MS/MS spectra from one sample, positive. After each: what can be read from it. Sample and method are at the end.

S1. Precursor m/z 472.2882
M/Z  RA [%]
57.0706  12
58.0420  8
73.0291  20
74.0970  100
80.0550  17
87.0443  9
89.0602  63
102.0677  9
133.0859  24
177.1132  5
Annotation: Small ions: 133.0859 C6H13O3+, 89.0602 C4H9O2+, 87.0443 C4H7O2+, 74.0970 C4H12N+. RT 289 s.

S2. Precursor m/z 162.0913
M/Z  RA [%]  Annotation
73.0288  3
105.0339  14  C7H5O+
115.9700  2
116.0709  3
119.0856  3  C9H11+
138.9864  5
139.9819  2
144.0807  13  C10H10N+
145.0649  10  C10H9O+
162.0913  100  C10H12NO+ precursor
Annotation: C10H12NO+; most likely C10H11NO as [M+H]+. No structure assigned. (p = 0.78). RT 291 s.

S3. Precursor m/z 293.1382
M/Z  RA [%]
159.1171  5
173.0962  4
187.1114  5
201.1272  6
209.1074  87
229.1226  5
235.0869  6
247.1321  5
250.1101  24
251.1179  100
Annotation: Composition C16H21O5+; not identified further. A better scan would help confirm this. Much of the strong signal is not assigned to this ion. RT 291 s.

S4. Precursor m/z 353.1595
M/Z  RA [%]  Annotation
59.0498  100  C3H7O+
74.0971  35
83.0496  16  C5H7O+
173.0961  20  C12H13O+
215.1061  18
229.1223  18  C15H17O2+
243.1375  19
271.1325  18
289.1426  28
317.1390  17  C18H21O5+
Annotation: C18H25O7+; most likely C18H24O7 as [M+H]+. No structure assigned. (p = 0.87). RT 292 s.

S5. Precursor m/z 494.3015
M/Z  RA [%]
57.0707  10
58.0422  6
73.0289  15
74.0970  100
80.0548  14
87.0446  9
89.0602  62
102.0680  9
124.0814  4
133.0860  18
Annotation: Small ions: 133.0860 C6H13O3+, 89.0602 C4H9O2+, 87.0446 C4H7O2+, 74.0970 C4H12N+, 73.0289 C3H5O2+. RT 295 s.

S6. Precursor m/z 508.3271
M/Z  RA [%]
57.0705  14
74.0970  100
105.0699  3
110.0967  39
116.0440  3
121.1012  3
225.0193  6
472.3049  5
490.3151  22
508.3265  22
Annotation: Formula candidates: C28H46NO7+, score 0.94. Under C28H46NO7+: main product ions: 110.0967 C7H12N+, 74.0970 C4H12N+, 57.0705 C4H9+. RT 300 s.

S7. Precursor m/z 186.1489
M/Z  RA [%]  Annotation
55.9351  25
67.0549  53  C5H7+
71.0498  65  C4H7O+
91.0545  24  C7H7+
95.0861  88  C7H11+
109.1015  77  C8H13+
119.0858  39  C9H11+
137.0961  68  C9H13O+
154.1227  21  C9H16NO+
186.1491  100  C10H20NO2+ precursor
Annotation: C10H20NO2+; most likely C10H19NO2 as [M+H]+. No structure assigned. (p = 0.89). RT 302 s.

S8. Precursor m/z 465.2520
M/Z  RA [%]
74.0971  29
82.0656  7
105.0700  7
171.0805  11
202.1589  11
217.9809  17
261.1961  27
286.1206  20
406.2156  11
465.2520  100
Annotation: Small ions: 171.0805 C12H11O+, 105.0700 C8H9+, 82.0656 C5H8N+, 74.0971 C4H12N+. RT 304 s.

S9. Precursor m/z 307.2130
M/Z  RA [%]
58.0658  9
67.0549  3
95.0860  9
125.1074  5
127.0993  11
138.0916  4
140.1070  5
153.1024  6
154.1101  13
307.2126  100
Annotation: Possibly a dimer of the ion at 154.1101. Small ions: 153.1024 C8H13N2O+, 140.1070 C8H14NO+, 138.0916 C8H12NO+, 125.1074 C7H13N2+, 95.0860 C7H11+. Formula candidates: C16H27N4O2+, score 0.34. RT 305 s.

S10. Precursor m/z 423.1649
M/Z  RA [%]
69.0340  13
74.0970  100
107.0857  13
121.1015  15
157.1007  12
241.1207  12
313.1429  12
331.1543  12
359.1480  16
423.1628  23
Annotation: Tentative composition C21H27O9+. RT 307 s.

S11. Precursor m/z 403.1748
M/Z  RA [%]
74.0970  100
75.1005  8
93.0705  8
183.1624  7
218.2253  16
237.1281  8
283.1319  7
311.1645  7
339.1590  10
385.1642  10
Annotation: Composition C22H27O7+; not identified further. A better scan would help confirm this. Much of the strong signal is not assigned to this ion. RT 312 s.

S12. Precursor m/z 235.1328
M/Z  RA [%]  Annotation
105.0701  23  C8H9+
119.0857  46  C9H11+
131.0857  29  C10H11+
133.1013  20  C10H13+
145.1009  27  C11H13+
161.1324  60  C12H17+
171.1167  52  C13H15+
189.1272  72  C13H17O+
217.1221  27  C14H17O2+
235.1325  100  C14H19O3+ precursor
Annotation: C14H19O3+; most likely C14H18O3 as [M+H]+. No structure assigned. (p = 0.87). RT 314 s.

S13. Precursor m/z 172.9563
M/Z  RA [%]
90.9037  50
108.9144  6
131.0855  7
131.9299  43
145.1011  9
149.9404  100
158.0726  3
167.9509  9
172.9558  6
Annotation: Likely inorganic or metal-containing ion. (p = 0.80). RT 315 s.

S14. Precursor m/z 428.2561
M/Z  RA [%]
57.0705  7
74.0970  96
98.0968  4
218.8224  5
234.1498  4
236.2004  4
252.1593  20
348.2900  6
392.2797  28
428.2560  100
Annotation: Precursor loses HCl to 392.2797. Small ions: 74.0970 C4H12N+. RT 321 s.

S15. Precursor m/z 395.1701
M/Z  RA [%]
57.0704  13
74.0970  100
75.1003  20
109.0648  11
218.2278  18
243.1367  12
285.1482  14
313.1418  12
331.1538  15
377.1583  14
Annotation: Composition C20H27O8+; not identified further. A better scan would help confirm this. RT 321 s.

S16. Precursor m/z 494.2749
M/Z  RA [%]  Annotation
57.0706  10  C4H9+
74.0970  100  C4H12N+
Annotation: Tentative composition C26H40NO8+. A better scan would help confirm this. (p = 0.87). RT 324 s.

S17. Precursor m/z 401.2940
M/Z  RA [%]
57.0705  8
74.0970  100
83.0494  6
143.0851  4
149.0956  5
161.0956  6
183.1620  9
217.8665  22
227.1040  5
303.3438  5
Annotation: Small ions: 83.0494 C5H7O+, 74.0970 C4H12N+, 57.0705 C4H9+. RT 325 s.

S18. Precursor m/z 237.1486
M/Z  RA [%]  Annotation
107.0858  17  C8H11+
121.1012  14  C9H13+
133.1008  16  C10H13+
135.0806  19  C9H11O+
159.1168  49  C12H15+
163.0760  23  C10H11O2+
177.1270  24  C12H17O+
181.0851  29
219.1384  17  C14H19O2+
237.1488  100  C14H21O3+ precursor
Annotation: C14H21O3+; most likely C14H20O3 as [M+H]+. No structure assigned. (p = 0.88). RT 327 s.

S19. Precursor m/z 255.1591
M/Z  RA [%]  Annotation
85.0653  30  C5H9O+
99.0444  86  C5H7O2+
107.0859  21  C8H11+
109.1016  30  C8H13+
127.0392  55  C6H7O3+
135.1171  25  C10H15+
137.0959  21  C9H13O+
183.1380  29  C11H19O2+
227.1640  100  C13H23O3+
255.1602  41  C14H23O4+ precursor
Annotation: Tentative composition C14H23O4+. (p = 0.89). RT 329 s.

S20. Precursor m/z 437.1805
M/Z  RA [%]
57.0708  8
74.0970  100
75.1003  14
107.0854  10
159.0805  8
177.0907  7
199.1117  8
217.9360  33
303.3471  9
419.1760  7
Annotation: Tentative composition C22H29O9+. A better scan would help confirm this. Much of the strong signal is not assigned to this ion. RT 335 s.

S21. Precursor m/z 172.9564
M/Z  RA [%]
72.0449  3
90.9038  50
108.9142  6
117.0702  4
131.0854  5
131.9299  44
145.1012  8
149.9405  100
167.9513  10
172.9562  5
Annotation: Likely inorganic or metal-containing ion. (p = 0.80). RT 336 s.

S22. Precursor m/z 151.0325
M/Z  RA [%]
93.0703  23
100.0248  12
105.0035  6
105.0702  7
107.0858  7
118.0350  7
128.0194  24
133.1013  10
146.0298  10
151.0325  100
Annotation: Tentative composition C7H7N2S+. This spectrum alone may not be enough to confirm it. RT 336 s.

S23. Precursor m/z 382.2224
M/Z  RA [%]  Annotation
57.0341  3
57.0707  12  C4H9+
57.0732  3
59.0498  26  C3H7O+
74.0970  100  C4H12N+
115.0752  7  C6H11O2+
117.0911  4
301.1428  5
319.1528  4
Annotation: Tentative composition C20H32NO6+. (p = 0.61). RT 337 s.

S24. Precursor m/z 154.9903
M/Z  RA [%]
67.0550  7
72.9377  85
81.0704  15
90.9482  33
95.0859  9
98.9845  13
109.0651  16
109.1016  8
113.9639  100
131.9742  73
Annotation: Likely inorganic or metal-containing ion. (p = 0.80). RT 337 s.

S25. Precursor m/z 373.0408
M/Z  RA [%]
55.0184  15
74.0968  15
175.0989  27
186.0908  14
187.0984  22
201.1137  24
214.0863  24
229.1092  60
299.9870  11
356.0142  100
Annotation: Precursor loses NH3 to 356.0142. Small ions: 74.0968 C4H12N+, 55.0184 C3H3O+. RT 339 s.

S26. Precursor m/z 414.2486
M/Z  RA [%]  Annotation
57.0705  11  C4H9+
74.0971  100  C4H12N+
Annotation: Tentative composition C21H36NO7+. A better scan would help confirm this. (p = 0.71). RT 342 s.

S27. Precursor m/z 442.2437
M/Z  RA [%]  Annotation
57.0706  10  C4H9+
74.0971  100
Annotation: Tentative composition C22H36NO8+. (p = 0.77). RT 343 s.

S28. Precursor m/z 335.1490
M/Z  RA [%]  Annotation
74.0970  100
119.0854  17  C9H11+
187.1114  16  C13H15O+
197.1323  15  C15H17+
229.1221  16  C15H17O2+
243.1373  24
271.1328  25  C17H19O3+
289.1431  24
317.1378  17
335.1490  23  C18H23O6+ precursor
Annotation: Composition C18H23O6+; not identified further. (p = 1.00). RT 343 s.

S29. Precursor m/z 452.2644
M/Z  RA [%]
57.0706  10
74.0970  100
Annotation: Small ions: 74.0970 C4H12N+. Formula candidates: C24H38NO7+, score 0.40. RT 345 s.

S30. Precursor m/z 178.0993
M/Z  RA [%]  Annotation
55.0549  60  C4H7+
57.0706  31  C4H9+
83.0860  90  C6H11+
86.0605  18  C4H8NO+
97.1016  85  C7H13+
100.0761  13  C5H10NO+
100.1124  15  C6H14N+
107.0858  12
125.0962  36
178.0992  100  C8H17ClNO+ precursor
Annotation: C8H17ClNO+; most likely C8H16ClNO as [M+H]+. No structure assigned. (p = 0.89). RT 350 s.
Possible structures for C8H16ClNO [M+H]+ (probability): 8-chlorooctanamide, NC(=O)CCCCCCCCl 34%; 3-chlorooctanamide, CCCCCC(Cl)CC(N)=O 6%; none of these 60%

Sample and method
Source given for the study: environmental samples
Mass spectrometer: Q Exactive
Sample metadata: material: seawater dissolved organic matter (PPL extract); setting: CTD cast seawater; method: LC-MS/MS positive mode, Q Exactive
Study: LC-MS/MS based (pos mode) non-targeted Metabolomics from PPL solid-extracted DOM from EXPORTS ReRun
